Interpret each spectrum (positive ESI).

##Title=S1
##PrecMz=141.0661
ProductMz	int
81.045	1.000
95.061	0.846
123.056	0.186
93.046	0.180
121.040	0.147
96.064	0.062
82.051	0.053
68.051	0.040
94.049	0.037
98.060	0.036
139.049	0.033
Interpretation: Precursor loses H2O to 123.056, CH2O2 to 95.061, C2H4O2 to 81.045. [M+H]+ of C6H8N2O2; best candidate, uncertain: imidazole propionate, O=C(O)CCc1c[nH]cn1. Class: Azoles. Estimated probability 0.69. Retention time: 17 s.
Ranked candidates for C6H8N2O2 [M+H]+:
  0.69 imidazole propionate, O=C(O)CCc1c[nH]cn1
  0.31 other

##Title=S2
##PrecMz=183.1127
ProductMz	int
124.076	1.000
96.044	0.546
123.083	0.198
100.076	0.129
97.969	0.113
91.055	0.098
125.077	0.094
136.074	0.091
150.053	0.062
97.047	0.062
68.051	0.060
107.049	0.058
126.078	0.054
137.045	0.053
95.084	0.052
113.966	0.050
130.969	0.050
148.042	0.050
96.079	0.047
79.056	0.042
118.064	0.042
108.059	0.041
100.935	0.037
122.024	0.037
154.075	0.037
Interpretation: Ion formula probably C9H15N2O2+. This ion alone may not settle the call. Estimated probability 0.72. Retention time: 37 s.

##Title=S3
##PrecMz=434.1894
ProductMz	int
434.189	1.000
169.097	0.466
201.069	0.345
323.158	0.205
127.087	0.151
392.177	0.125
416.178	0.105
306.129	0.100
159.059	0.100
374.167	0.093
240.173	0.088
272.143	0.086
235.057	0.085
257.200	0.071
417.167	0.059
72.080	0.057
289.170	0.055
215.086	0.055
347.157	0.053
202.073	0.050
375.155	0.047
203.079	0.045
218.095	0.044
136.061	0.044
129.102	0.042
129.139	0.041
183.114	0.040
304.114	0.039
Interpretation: Precursor loses H2O to 416.178, C2H2O to 392.177, C2H4O2 to 374.167. Ion C17H32N5O4S2+, likely [M+H]+ of C17H31N5O4S2; structure open. Class: Carboxylic acids and derivatives. Estimated probability 0.84. Retention time: 32 s.

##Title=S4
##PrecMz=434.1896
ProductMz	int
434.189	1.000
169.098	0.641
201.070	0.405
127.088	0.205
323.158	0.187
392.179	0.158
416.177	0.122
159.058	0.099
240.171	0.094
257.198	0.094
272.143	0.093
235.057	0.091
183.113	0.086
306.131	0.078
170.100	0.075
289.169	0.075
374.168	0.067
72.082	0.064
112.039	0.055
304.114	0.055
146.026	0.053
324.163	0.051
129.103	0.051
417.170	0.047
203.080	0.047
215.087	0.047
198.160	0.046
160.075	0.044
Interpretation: Precursor loses H2O to 416.177, C2H2O to 392.179, C2H4O2 to 374.168. Ion C17H32N5O4S2+, likely [M+H]+ of C17H31N5O4S2; structure open. Class: Carboxylic acids and derivatives. Estimated probability 0.85. Retention time: 33 s.

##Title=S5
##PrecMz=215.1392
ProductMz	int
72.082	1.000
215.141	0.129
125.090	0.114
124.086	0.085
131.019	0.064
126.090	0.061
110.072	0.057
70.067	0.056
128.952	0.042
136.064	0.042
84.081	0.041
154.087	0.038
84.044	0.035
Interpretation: Ion formula probably C10H19N2O3+. Estimated probability 0.54. Retention time: 18 s.

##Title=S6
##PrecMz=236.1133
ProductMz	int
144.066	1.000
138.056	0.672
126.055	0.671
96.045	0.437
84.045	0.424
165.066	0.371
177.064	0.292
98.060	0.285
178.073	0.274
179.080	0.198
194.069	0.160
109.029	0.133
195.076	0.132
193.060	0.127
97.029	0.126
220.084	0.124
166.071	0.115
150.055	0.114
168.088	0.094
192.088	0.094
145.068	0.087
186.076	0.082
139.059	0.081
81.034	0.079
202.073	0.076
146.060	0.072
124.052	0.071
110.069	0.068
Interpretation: [M+H]+ of C9H17NO6; best candidate, uncertain: Methyl 2-acetamido-2-deoxy-glucopyranoside, COC1OC(CO)C(O)C(O)C1NC(C)=O. Class: Organooxygen compounds. Estimated probability 0.51. Retention time: 23 s.
Ranked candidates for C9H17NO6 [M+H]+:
  0.51 Methyl 2-acetamido-2-deoxy-glucopyranoside, COC1OC(CO)C(O)C(O)C1NC(C)=O
  0.12 COC1C(O)C(CO)OC(O)C1NC(C)=O
  0.37 other

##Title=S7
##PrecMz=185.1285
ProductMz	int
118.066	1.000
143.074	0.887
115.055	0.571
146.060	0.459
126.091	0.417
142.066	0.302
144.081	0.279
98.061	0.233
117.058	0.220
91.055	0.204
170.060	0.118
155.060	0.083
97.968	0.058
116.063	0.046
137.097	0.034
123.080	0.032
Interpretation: Ion formula probably C9H17N2O2+. Much of the strong signal is not assigned to this ion. Retention time: 78 s.

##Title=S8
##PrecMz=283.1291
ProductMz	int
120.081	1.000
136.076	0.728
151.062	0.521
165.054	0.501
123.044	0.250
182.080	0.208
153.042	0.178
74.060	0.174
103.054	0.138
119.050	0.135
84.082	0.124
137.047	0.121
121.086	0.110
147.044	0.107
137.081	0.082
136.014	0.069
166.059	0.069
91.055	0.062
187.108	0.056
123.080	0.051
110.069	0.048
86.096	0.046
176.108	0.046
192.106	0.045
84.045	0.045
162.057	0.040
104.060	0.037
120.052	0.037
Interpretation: Ion C13H19N2O5+, likely [M+H]+ of C13H18N2O5; structure open. Estimated probability 0.89. Retention time: 38 s.
Ranked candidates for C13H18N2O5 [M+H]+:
  0.47 Thr-Tyr, CC(O)C(N)C(=O)NC(Cc1ccc(O)cc1)C(=O)O
  0.03 CC(OC(=O)C(N)Cc1ccc(O)cc1)C(N)C(=O)O
  0.50 other

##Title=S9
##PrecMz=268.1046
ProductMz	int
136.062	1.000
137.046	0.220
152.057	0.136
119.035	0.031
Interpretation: Precursor loses C5H8O4 to 136.062. Likely Adenosine, Nc1ncnc2c1ncn2C1OC(CO)C(O)C1O (C10H13N5O4, [M+H]+). Estimated probability 0.85. Retention time: 25 s.
Ranked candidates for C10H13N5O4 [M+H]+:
  0.85 Adenosine, Nc1ncnc2c1ncn2C1OC(CO)C(O)C1O
  0.15 other

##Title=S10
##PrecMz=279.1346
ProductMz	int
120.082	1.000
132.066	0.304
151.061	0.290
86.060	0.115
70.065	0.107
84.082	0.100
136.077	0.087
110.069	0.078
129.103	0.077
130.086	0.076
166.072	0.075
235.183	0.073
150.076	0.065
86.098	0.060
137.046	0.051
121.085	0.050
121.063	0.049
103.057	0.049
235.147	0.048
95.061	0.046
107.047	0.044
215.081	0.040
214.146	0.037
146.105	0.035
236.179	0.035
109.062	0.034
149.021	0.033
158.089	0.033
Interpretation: Ion C14H19N2O4+, likely [M+H]+ of C14H18N2O4; structure open. Class: Carboxylic acids and derivatives. A better scan would help confirm this. Estimated probability 0.85. Retention time: 45 s.
Ranked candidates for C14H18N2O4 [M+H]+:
  0.07 NC(Cc1ccccc1)C(=O)N1CC(O)CC1C(=O)O
  0.04 prolyltyrosine, O=C(O)C(Cc1ccc(O)cc1)NC(=O)C1CCCN1
  0.89 other

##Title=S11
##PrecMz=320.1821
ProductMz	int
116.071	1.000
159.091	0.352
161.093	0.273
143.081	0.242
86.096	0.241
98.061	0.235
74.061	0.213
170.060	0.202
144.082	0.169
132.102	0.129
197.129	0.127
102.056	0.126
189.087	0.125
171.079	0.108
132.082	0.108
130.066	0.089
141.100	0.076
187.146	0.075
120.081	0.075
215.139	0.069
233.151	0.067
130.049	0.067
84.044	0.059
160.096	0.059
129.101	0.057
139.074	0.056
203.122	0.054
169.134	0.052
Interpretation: Ion C13H26N3O6+, likely [M+H]+ of C13H25N3O6; structure open. Estimated probability 0.86. Retention time: 67 s.
Ranked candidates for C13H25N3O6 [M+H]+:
  0.14 Ser-Thr-Ile, CCC(C)C(NC(=O)C(NC(=O)C(N)CO)C(C)O)C(=O)O
  0.12 Ser-Thr-Leu, CC(C)CC(NC(=O)C(NC(=O)C(N)CO)C(C)O)C(=O)O
  0.74 other

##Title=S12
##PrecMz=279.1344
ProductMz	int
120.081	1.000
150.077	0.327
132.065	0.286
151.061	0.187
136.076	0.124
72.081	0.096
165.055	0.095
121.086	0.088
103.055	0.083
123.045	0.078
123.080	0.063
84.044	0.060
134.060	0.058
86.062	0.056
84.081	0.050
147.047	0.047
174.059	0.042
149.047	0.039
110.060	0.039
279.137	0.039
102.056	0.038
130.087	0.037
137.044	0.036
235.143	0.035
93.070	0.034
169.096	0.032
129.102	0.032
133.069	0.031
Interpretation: Ion C14H19N2O4+, likely [M+H]+ of C14H18N2O4; structure open. Class: Carboxylic acids and derivatives. A better scan would help confirm this. Estimated probability 0.84. Retention time: 47 s.
Ranked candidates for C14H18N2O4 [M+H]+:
  0.07 NC(Cc1ccccc1)C(=O)N1CC(O)CC1C(=O)O
  0.04 prolyltyrosine, O=C(O)C(Cc1ccc(O)cc1)NC(=O)C1CCCN1
  0.89 other

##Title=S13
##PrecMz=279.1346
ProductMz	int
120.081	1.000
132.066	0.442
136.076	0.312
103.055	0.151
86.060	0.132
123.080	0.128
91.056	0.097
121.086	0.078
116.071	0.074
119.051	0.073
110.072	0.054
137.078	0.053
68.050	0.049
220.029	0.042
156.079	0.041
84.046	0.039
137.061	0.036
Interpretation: [M+H]+ of C14H18N2O4; a weak lead is tyrosyl-proline, NC(Cc1ccc(O)cc1)C(=O)N1CCCC1C(=O)O or something close to it. Class: Carboxylic acids and derivatives. Estimated probability 0.63. Retention time: 64 s.
Ranked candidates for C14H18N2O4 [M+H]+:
  0.63 tyrosyl-proline, NC(Cc1ccc(O)cc1)C(=O)N1CCCC1C(=O)O
  0.04 NC(Cc1ccccc1)C(=O)N1CC(O)CC1C(=O)O
  0.33 other

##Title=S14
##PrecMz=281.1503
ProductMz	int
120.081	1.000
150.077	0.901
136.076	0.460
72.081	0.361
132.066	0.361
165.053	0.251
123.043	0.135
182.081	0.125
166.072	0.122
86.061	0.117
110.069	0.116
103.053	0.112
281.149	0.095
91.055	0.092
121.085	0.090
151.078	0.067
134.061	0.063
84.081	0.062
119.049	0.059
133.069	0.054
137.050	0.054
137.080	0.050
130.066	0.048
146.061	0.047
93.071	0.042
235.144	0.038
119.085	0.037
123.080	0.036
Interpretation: [M+H]+ of C14H20N2O4; a weak lead is Val-Tyr, CC(C)C(N)C(=O)NC(Cc1ccc(O)cc1)C(=O)O or something close to it. Class: Carboxylic acids and derivatives. Estimated probability 0.58. Retention time: 50 s.
Ranked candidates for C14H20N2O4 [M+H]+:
  0.21 Val-Tyr, CC(C)C(N)C(=O)NC(Cc1ccc(O)cc1)C(=O)O
  0.10 CCCC(N)C(=O)NC(Cc1ccc(O)cc1)C(=O)O
  0.69 other

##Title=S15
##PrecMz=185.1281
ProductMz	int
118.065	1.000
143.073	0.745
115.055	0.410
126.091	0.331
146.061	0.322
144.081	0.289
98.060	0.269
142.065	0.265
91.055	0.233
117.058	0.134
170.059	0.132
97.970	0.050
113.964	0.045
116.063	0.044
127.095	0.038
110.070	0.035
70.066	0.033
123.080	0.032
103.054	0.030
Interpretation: Ion formula probably C9H17N2O2+. Much of the strong signal is not assigned to this ion. Retention time: 80 s.

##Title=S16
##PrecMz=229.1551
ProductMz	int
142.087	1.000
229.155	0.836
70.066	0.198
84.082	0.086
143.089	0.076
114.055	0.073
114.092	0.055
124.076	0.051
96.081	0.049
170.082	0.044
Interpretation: [M]+ of C11H21N2O3; best candidate, uncertain: Tmap, CC(C(=O)N1CCCC1C(=O)[O-])[N+](C)(C)C. Estimated probability 0.67. Retention time: 30 s.
Ranked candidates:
  0.67 Tmap, CC(C(=O)N1CCCC1C(=O)[O-])[N+](C)(C)C as [M]+
  0.03 C[N+](C)(C)CCC(=O)N1CCCC1C(=O)O as [M]+ (in silico)
  0.30 other

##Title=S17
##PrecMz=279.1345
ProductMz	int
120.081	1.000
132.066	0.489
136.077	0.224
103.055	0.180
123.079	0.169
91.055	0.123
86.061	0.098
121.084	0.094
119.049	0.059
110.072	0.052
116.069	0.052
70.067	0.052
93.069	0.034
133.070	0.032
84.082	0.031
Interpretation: [M+H]+ of C14H18N2O4; a weak lead is tyrosyl-proline, NC(Cc1ccc(O)cc1)C(=O)N1CCCC1C(=O)O or something close to it. Estimated probability 0.62. Retention time: 66 s.
Ranked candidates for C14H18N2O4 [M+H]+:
  0.62 tyrosyl-proline, NC(Cc1ccc(O)cc1)C(=O)N1CCCC1C(=O)O
  0.04 NC(Cc1ccccc1)C(=O)N1CC(O)CC1C(=O)O
  0.34 other

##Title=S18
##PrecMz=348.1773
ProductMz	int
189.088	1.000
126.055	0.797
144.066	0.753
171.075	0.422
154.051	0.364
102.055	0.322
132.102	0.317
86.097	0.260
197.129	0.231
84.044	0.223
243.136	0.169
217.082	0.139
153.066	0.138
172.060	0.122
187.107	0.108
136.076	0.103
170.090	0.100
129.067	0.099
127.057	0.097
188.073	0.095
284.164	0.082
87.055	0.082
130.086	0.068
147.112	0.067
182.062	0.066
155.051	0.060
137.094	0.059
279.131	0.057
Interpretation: [M+H]+ of C14H25N3O7; a weak lead is Ser-Glu-Ile, CCC(C)C(NC(=O)C(CCC(=O)O)NC(=O)C(N)CO)C(=O)O or something close to it. Estimated probability 0.51. Retention time: 80 s.
Ranked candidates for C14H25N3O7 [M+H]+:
  0.12 Ser-Glu-Leu, CC(C)CC(NC(=O)C(CCC(=O)O)NC(=O)C(N)CO)C(=O)O
  0.10 Ser-Glu-Ile, CCC(C)C(NC(=O)C(CCC(=O)O)NC(=O)C(N)CO)C(=O)O
  0.78 other

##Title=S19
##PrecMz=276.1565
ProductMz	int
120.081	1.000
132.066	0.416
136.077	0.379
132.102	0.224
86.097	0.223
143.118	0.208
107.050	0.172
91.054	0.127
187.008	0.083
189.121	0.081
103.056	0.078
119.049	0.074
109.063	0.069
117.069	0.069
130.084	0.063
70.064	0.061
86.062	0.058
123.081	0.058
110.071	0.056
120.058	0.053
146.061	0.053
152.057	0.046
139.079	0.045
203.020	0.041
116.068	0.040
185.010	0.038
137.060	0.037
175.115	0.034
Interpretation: Ion C11H22N3O5+, likely [M+H]+ of C11H21N3O5; structure open. Class: Carboxylic acids and derivatives. A better scan would help confirm this. Estimated probability 0.85. Retention time: 65 s.
Ranked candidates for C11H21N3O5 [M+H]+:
  0.09 Ser-Gly-Ile, CCC(C)C(NC(=O)CNC(=O)C(N)CO)C(=O)O
  0.06 Ser-Gly-Leu, CC(C)CC(NC(=O)CNC(=O)C(N)CO)C(=O)O
  0.85 other

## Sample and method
Sample origin: Mus musculus
MS platform: maXis
Study design: Fecal metabolomics of mice to study how APE1 protects the digestive tract from DNA damage initiated by bacterial infection. Mouse groups (wild type, heterozygous, and other genotypes) were sampled at several weeks.
Preparation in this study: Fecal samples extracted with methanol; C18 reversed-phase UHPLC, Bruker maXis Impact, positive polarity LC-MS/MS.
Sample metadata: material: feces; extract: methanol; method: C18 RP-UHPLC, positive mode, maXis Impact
Project: SEED Mouse Fecal
Accession: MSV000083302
